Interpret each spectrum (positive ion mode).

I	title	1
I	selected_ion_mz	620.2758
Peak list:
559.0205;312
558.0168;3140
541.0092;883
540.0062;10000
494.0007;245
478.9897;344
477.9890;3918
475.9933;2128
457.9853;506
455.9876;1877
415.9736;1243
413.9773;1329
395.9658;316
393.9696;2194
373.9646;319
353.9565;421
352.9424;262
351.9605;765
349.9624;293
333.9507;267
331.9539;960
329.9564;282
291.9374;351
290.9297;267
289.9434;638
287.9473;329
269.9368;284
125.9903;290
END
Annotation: Composition C25H42N5O13+; not identified further. This scan alone may not settle the call. Much of the strong signal is not assigned to this ion. Elutes at 2.8 min.

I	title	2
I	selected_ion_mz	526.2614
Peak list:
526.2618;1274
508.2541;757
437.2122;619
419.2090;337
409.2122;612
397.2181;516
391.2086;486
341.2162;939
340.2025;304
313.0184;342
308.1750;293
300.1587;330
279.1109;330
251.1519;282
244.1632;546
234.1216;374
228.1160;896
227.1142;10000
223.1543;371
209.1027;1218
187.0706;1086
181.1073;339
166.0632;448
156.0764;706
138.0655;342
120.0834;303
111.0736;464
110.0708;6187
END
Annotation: Tentatively CC(C)CC(NC(=O)CNC(=O)C(N)CCC(=O)O)C(=O)NC(Cc1cnc[nH]1)C(=O)NC(C)C(=O)O or a related isomer (C22H35N7O8, [M+H]+). (p = 0.52). Elutes at 2.7 min.
Ranked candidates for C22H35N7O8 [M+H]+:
  24% CC(C)CC(NC(=O)CNC(=O)C(N)CCC(=O)O)C(=O)NC(Cc1cnc[nH]1)C(=O)NC(C)C(=O)O
  3% CCC(C)C(NC(=O)CNC(=O)C(N)CCC(=O)O)C(=O)NC(Cc1cnc[nH]1)C(=O)NC(C)C(=O)O (in silico)
  73% something else
Fragment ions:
  110.0708 C5H8N3+
  156.0764 C6H10N3O2+
  187.0706 C7H11N2O4+
  209.1027 C9H13N4O2+
  227.1142 C11H17NO4+•
  397.2181 C17H29N6O5+
  437.2122 C19H29N6O6+ (loss of C3H7NO2)
  526.2618 C22H36N7O8+ precursor

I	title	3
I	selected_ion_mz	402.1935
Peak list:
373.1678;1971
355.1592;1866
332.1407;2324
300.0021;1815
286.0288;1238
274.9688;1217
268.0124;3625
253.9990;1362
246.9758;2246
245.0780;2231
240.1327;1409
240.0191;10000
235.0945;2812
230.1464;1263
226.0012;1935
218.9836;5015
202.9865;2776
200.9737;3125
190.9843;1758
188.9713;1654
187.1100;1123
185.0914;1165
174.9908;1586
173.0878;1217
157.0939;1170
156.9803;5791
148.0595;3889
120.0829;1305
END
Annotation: No confident match or formula. Elutes at 2.6 min.

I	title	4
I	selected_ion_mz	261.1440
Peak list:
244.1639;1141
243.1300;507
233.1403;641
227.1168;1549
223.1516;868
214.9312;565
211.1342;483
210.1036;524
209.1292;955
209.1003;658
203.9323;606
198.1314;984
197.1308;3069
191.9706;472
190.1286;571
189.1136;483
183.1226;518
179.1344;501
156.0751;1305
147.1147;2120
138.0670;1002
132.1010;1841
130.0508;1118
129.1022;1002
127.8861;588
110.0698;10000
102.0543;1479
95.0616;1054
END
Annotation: Ion formula probably C11H21N2O5+. The call may need more than this one scan. Elutes at 2.8 min.

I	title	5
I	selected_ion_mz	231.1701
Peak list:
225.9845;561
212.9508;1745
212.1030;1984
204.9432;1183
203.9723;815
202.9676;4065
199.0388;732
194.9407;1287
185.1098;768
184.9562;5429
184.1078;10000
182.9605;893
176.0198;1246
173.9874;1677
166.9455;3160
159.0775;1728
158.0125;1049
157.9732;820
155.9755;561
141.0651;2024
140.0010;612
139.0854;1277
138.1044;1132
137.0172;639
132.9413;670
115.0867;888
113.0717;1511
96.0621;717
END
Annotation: Likely inorganic or metal-containing ion. This scan alone may not settle the call. (p = 0.78). Elutes at 2.7 min.

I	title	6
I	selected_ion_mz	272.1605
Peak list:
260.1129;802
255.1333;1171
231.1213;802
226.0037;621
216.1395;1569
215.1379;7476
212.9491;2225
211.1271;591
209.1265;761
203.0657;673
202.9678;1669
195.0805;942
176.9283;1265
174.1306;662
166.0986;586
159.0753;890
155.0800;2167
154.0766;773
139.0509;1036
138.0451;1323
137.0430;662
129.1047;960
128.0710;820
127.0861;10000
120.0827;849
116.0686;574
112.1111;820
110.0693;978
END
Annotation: Ion formula probably C12H22N3O4+. (p = 0.60). Elutes at 1.9 min.
Ranked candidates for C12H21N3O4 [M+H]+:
  20% Gly-Pro-Val, CC(C)C(NC(=O)C1CCCN1C(=O)CN)C(=O)O
  80% something else
Fragment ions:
  112.1111 C7H14N+
  127.0861 C6H11N2O+
  138.0451 C11H6+•
  155.0800 C7H11N2O2+
  159.0753 C6H11N2O3+
  209.1265 C11H17N2O2+ (loss of CH5NO2)
  215.1379 C10H19N2O3+ (loss of C2H3NO)
  255.1333 C12H19N2O4+ (loss of NH3)

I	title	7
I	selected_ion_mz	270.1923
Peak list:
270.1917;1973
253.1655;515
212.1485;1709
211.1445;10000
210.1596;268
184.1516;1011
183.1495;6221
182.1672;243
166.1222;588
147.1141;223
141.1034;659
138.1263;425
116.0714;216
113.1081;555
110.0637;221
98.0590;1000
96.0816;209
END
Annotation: Ion formula probably C12H24N5O2+. This scan alone may not settle the call. Elutes at 3.2 min.

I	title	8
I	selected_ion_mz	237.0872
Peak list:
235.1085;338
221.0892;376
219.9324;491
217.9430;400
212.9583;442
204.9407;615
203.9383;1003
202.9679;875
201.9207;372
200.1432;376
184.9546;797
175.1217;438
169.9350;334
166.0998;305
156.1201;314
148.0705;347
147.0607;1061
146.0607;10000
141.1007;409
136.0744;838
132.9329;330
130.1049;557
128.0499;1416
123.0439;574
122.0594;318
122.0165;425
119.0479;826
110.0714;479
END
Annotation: Ion formula probably C11H13N2O4+. This scan alone may not settle the call. Elutes at 1.9 min.

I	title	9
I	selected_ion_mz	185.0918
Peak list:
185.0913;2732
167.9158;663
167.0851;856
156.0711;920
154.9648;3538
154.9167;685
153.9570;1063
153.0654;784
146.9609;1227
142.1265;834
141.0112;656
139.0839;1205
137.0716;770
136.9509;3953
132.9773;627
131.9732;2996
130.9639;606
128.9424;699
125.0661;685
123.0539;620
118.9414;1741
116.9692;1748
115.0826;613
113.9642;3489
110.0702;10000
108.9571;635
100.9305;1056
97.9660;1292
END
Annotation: Ion C8H13N2O3+, likely [M+H]+ of C8H12N2O3; structure open. Much of the strong signal is not assigned to this ion. Elutes at 1.9 min.

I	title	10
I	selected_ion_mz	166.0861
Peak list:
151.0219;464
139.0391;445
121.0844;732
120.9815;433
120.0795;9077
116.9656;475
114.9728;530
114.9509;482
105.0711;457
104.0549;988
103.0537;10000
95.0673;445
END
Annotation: [M+H]+ of C9H11NO2, probably Phenylalanine, NC(Cc1ccccc1)C(=O)O. (p = 0.82). Elutes at 3.0 min.
Ranked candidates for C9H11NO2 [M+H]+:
  82% Phenylalanine, NC(Cc1ccccc1)C(=O)O
  18% something else
Fragment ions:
  103.0537 C8H7+ (loss of CH5NO2)
  120.0795 C8H10N+ phenylalanine immonium

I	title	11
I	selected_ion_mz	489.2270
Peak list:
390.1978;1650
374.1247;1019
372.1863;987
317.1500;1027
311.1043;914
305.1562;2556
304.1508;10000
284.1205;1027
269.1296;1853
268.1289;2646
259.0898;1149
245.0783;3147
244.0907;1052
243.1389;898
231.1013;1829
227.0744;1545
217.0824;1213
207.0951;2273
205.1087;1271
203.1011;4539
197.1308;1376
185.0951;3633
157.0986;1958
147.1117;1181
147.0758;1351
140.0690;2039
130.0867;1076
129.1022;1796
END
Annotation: By mass alone: 147.1117 C6H15N2O2+, 147.0758 C5H11N2O3+, 129.1022 C6H13N2O+. Elutes at 3.1 min.

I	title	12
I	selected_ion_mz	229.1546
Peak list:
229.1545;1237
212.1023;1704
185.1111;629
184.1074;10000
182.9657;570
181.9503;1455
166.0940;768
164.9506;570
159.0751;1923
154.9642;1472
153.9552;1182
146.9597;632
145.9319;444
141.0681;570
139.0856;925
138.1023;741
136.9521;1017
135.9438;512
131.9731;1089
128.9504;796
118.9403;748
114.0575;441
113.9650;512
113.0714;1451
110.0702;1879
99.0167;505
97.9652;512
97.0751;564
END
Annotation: Composition C11H21N2O3+; not identified further. Possibly formed in the source. Much of the strong signal is not assigned to this ion. Elutes at 2.5 min.

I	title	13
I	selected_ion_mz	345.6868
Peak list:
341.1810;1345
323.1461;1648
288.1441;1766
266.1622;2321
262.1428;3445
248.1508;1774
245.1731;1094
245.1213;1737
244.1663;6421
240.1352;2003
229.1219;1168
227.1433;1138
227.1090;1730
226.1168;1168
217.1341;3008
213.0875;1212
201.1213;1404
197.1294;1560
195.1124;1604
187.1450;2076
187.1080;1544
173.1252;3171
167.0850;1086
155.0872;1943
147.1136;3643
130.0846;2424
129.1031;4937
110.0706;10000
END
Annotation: By mass alone: 110.0706 C5H8N3+. Commonly read as 110.0706 (histidine immonium), though other structures fit. Elutes at 3.3 min.

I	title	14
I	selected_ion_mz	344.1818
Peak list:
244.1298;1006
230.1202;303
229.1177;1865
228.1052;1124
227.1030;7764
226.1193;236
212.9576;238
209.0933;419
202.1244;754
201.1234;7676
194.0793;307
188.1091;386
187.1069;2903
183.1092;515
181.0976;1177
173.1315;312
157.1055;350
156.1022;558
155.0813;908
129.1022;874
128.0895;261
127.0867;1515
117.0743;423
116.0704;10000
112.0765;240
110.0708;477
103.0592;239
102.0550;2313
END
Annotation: Ion formula probably C15H26N3O6+. (p = 0.87). Elutes at 2.1 min.
Fragment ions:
  102.0550 C4H8NO2+
  110.0708 C5H8N3+
  116.0704 C5H10NO2+
  127.0867 C6H11N2O+
  129.1022 C6H13N2O+
  155.0813 C7H11N2O2+
  187.1069 C8H15N2O3+
  201.1234 C9H17N2O3+
  229.1177 C10H17N2O4+

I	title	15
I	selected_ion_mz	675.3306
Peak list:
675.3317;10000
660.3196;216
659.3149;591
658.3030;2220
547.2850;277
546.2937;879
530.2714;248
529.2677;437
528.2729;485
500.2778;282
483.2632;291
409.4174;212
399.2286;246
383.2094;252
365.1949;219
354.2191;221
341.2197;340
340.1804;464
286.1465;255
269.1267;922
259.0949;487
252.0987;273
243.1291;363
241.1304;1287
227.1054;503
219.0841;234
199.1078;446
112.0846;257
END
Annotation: Ion C27H47N8O12+, likely [M+H]+ of C27H46N8O12; structure open. (p = 0.83). Elutes at 2.2 min.
Ranked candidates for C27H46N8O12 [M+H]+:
  16% CC(C)CC(NC(=O)C(CCC(=O)O)NC(=O)C(N)CCCN=C(N)N)C(=O)NC(CCC(=O)O)C(=O)NC(CCC(=O)O)C(=O)O
  5% CCC(C)C(NC(=O)C(CCC(=O)O)NC(=O)C(N)CCCNC(=N)N)C(=O)NC(CCC(=O)O)C(=O)NC(CCC(=O)O)C(=O)O (in silico)
  79% something else
Fragment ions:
  227.1054 C15H15O2+
  252.0987 C12H10N7+
  259.0949 C15H15O4+
  269.1267 C16H17N2O2+
  399.2286 C12H31N8O7+
  530.2714 C25H36N7O6+
  658.3030 C27H44N7O12+ (loss of NH3)
  675.3317 C27H47N8O12+ precursor

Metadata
Mass spectrometer: maXis
Preparation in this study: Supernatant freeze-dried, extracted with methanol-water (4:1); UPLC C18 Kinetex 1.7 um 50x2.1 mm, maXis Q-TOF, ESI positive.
Sample metadata: extract: methanol-water (4:1); time: day 6; run type: medium control; medium: BHI broth, anaerobic
Project: C.acnes and S.aureus BHI coculture
Repository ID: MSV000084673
